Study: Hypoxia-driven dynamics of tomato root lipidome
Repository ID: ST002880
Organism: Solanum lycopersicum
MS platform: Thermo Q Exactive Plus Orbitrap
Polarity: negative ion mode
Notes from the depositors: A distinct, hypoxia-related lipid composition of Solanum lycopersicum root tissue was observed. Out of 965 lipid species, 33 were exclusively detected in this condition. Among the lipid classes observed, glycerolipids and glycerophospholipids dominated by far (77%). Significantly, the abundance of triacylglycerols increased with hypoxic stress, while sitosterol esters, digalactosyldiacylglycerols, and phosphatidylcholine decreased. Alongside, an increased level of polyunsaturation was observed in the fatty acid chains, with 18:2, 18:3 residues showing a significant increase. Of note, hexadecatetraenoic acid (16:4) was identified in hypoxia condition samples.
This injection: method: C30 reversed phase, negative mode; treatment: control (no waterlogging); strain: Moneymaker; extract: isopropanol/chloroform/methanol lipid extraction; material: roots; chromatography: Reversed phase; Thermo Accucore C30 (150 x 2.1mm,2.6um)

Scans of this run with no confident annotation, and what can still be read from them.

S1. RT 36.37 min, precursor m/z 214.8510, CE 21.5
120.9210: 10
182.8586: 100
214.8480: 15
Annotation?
Likely inorganic or metal-containing ion. A better scan would help confirm this. The spectrum may be mixed.

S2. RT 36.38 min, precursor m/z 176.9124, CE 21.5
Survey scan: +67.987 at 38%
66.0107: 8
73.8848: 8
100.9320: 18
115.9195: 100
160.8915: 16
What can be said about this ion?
Likely inorganic or metal-containing ion.

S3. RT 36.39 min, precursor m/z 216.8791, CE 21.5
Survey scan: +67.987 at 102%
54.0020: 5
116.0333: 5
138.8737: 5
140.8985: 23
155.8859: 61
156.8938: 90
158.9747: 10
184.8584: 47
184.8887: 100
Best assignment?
Likely inorganic or metal-containing ion.

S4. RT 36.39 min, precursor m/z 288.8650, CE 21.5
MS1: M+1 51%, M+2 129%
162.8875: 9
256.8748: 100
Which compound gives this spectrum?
Likely inorganic or metal-containing ion. A better scan would help confirm this.

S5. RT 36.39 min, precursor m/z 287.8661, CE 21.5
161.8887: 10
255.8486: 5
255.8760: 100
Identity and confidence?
Likely inorganic or metal-containing ion. A better scan would help confirm this.

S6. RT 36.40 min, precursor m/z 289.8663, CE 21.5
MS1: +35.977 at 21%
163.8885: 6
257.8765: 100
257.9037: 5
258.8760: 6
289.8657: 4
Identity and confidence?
Likely inorganic or metal-containing ion. A better scan would help confirm this.

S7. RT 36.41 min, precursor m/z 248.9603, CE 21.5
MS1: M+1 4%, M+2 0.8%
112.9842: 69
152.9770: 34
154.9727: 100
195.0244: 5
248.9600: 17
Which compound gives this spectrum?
Likely inorganic or metal-containing ion.

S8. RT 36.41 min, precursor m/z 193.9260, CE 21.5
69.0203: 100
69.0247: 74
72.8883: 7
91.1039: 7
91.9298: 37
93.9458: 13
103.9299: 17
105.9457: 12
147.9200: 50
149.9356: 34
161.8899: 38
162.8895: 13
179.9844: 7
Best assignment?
Likely inorganic or metal-containing ion. The spectrum may be mixed.

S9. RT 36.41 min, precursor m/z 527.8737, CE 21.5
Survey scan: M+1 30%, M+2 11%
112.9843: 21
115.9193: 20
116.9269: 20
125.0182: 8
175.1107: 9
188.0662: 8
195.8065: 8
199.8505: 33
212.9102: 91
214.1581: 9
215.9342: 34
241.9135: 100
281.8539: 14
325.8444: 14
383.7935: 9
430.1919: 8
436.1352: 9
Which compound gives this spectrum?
Likely inorganic or metal-containing ion.

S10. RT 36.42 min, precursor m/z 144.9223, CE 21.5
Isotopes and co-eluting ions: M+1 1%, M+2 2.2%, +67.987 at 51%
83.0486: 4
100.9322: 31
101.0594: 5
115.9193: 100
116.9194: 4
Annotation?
Likely inorganic or metal-containing ion.

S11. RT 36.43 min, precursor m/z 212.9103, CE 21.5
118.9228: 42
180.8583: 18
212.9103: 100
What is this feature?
Likely inorganic or metal-containing ion.

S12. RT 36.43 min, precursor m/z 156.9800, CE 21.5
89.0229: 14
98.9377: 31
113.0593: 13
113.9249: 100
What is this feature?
Likely inorganic or metal-containing ion.

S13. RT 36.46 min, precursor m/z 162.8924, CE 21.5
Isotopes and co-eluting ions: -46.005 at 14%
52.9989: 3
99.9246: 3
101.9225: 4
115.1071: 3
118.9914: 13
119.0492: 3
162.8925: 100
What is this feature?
Likely inorganic or metal-containing ion. A better scan would help confirm this.

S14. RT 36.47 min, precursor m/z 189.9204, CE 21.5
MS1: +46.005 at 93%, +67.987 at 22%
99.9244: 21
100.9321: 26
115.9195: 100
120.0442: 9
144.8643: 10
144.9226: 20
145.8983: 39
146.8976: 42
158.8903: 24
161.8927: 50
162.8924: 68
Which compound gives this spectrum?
Likely inorganic or metal-containing ion.

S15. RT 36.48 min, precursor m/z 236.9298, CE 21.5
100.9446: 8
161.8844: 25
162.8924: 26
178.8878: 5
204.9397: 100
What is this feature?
Likely inorganic or metal-containing ion.

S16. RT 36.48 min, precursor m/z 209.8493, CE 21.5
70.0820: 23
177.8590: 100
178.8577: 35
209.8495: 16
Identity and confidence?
Likely inorganic or metal-containing ion.
